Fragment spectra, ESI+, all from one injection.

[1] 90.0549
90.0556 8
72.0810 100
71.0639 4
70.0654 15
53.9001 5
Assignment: Composition C3H8NO2+; not identified further. A better scan would help confirm this. Some main peaks are unassigned, so the spectrum may be mixed. Observed at 708 s. Energy setting: 53.

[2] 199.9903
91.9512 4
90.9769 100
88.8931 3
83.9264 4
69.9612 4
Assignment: Reads as inorganic or metal-containing ion. Observed at 708 s. Energy setting: 53.

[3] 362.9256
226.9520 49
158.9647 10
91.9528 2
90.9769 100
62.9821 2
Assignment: Reads as inorganic or metal-containing ion. Observed at 711 s. Energy setting: 53.

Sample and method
Organism: Rattus norvegicus
Mass spectrometer: Thermo Q Exactive Orbitrap
Preparation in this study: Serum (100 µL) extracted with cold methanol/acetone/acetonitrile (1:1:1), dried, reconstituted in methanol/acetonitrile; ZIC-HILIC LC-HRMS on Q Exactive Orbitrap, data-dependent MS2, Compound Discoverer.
Sample: treatment: fluoxetine; material: serum; health: control (group housed); dose: 15 mg/kg/day; time: 3 weeks treatment
Title: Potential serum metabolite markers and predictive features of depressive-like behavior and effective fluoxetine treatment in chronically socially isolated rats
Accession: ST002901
